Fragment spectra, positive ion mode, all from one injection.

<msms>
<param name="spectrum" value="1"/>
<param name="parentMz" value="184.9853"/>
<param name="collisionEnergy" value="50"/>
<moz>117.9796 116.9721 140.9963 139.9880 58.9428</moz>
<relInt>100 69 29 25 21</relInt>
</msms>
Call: Likely inorganic or metal-containing ion. Estimated probability 0.80. Eluted at 435 s.

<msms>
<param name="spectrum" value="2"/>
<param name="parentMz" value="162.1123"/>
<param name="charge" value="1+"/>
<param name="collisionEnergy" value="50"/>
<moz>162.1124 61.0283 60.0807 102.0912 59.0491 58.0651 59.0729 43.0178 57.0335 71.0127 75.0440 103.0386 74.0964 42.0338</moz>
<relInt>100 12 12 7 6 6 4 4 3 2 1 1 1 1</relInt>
<ion>"C7H16NO3+ precursor" "C2H5O2+" "C3H10N+" "C5H12NO+" "C3H7O+" "C3H8N+" "" "C2H3O+" "C3H5O+" "C3H3O2+" "C3H7O2+" "C4H7O3+" "C4H12N+" "C2H4N+"</ion>
</msms>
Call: Tentatively (2-hydroxy-3-methoxy-3-oxopropyl)-trimethylazanium, COC(=O)C(O)C[N+](C)(C)C (C7H16NO3, [M]+). Estimated probability 0.56. Eluted at 439 s.
Structure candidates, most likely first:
(2-hydroxy-3-methoxy-3-oxopropyl)-trimethylazanium, COC(=O)C(O)C[N+](C)(C)C as [M]+, p=0.56
(2-carboxy-2-methoxyethyl)-trimethylazanium, COC(C[N+](C)(C)C)C(=O)[O-] as [M]+, p=0.19
Carnitine, C[N+](C)(C)CC(O)CC(=O)O as [M]+, p=0.05
other, p=0.20

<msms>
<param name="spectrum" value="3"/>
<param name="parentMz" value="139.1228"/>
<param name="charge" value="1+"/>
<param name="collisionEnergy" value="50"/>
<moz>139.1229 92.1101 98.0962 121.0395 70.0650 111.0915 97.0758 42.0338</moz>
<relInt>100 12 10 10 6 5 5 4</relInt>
<ion>"C8H15N2+ precursor" "" "C6H12N+" "" "C4H8N+" "C6H11N2+" "C5H9N2+" "C2H4N+"</ion>
</msms>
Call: Ion formula C8H15N2+; adduct and structure open. Estimated probability 0.99. Eluted at 436 s.

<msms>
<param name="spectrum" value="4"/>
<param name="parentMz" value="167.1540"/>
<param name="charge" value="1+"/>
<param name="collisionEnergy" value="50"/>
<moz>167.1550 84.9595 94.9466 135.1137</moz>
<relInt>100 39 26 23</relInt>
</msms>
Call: Ion formula probably C10H19N2+. This ion alone may not settle the call. Eluted at 436 s.

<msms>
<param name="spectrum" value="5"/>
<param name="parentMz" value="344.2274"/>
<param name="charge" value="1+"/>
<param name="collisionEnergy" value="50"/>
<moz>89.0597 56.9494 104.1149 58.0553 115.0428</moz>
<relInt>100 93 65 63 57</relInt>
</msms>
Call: [M+NH4]+ of C14H30O8, probably heptaethylene glycol, OCCOCCOCCOCCOCCOCCOCCO. Much of the strong signal is not assigned to this ion. Eluted at 437 s.

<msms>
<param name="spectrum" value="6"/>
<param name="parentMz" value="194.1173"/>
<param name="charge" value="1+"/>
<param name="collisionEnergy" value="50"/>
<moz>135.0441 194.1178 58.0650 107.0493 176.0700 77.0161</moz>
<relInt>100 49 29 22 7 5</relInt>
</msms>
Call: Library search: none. No formula scored well. Losses from the precursor: C3H9N to 135.0441. Fragments with one fitting formula: 107.0493 C7H7O+, 58.0650 C3H8N+. Eluted at 439 s.

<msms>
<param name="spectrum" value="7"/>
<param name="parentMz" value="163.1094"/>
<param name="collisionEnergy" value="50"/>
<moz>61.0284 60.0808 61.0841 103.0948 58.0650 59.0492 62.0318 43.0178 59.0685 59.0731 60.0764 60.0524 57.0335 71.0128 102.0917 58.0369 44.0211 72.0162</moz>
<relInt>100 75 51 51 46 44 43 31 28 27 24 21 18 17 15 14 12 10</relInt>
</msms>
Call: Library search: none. No formula scored well. Fragments with one fitting formula: 102.0917 C5H12NO+, 61.0284 C2H5O2+, 60.0808 C3H10N+, 59.0492 C3H7O+, 58.0650 C3H8N+, 57.0335 C3H5O+, 43.0178 C2H3O+. The spectrum may be mixed. Eluted at 437 s.

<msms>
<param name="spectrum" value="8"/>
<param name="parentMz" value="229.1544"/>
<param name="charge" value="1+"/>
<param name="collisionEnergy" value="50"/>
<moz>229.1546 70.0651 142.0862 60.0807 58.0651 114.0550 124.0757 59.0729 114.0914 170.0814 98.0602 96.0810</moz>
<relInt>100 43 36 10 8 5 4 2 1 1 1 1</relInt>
<ion>"C11H21N2O3+ precursor" "C4H8N+ pyrrolinium (proline/pyrrolidine immonium)" "C7H12NO2+" "C3H10N+ protonated trimethylamine" "C3H8N+" "C5H8NO2+" "C7H10NO+" "" "" "" "" ""</ion>
</msms>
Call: [M]+ of C11H21N2O3, probably Tmap, CC(C(=O)N1CCCC1C(=O)[O-])[N+](C)(C)C. Estimated probability 0.70. Eluted at 438 s.
Structure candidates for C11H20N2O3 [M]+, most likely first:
Tmap, CC(C(=O)N1CCCC1C(=O)[O-])[N+](C)(C)C, p=0.70
other, p=0.30

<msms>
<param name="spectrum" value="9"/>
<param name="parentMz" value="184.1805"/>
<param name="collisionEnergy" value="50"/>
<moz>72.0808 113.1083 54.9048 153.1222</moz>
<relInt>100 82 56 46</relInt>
<ion>"C4H10N+" "C6H13N2+" "" ""</ion>
</msms>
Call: Ion C10H22N3+, likely [M+H]+ of C10H21N3; structure open. Estimated probability 0.78. The spectrum may be mixed. Eluted at 438 s.

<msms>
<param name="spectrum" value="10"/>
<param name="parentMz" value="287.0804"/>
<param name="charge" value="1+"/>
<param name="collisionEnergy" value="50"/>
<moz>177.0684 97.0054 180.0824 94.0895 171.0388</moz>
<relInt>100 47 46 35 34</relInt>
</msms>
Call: Ion formula probably C9H21O6P2+. This scan alone may not settle the call. Eluted at 437 s.

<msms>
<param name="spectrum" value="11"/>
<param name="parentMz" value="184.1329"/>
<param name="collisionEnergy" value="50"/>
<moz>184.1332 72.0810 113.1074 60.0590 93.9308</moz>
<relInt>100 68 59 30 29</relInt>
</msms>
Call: Ion C10H18NO2+, likely [M+H]+ of C10H17NO2; structure open. The spectrum may be mixed. Eluted at 436 s.

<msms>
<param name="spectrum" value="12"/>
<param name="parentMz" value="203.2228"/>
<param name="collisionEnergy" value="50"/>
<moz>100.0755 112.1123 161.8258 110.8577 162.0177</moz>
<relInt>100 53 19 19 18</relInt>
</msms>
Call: Ion formula probably C10H27N4+. Much of the strong signal is not assigned to this ion. The spectrum may be mixed. Eluted at 437 s.

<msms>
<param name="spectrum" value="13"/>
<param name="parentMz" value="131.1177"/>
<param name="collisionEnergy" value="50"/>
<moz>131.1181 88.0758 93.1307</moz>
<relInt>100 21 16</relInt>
<ion>"C6H15N2O+ precursor" "C4H10NO+" ""</ion>
</msms>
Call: Ion C6H15N2O+, likely [M+H]+ of C6H14N2O; structure open. Estimated probability 0.81. Eluted at 437 s.

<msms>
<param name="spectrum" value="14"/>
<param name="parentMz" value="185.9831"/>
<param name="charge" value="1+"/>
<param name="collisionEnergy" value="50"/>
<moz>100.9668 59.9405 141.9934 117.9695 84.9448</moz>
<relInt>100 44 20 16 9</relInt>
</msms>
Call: Likely inorganic or metal-containing ion. Estimated probability 0.80. Eluted at 439 s.

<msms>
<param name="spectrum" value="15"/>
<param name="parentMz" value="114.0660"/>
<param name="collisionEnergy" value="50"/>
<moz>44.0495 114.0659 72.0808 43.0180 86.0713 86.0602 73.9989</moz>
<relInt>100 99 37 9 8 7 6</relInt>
<ion>"C2H6N+" "C4H8N3O+ precursor" "" "C2H3O+" "C3H8N3+" "" ""</ion>
</msms>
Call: [M+H]+ of C4H7N3O, probably Creatinine, CN1CC(=O)NC1=N. Estimated probability 0.87. Eluted at 438 s.
Structure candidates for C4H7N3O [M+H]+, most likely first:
Creatinine, CN1CC(=O)NC1=N, p=0.87
other, p=0.13

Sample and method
Organism: Homo sapiens (uninfected)
MS platform: Thermo Orbitrap Exploris 240
Run details: material: red blood cells; time: 8 h; treatment: vehicle (DMSO); health: uninfected; chromatography: HILIC; Atlantis Premier BEH Z-HILIC (100 x 2.1mm, 1.7um)
Dataset: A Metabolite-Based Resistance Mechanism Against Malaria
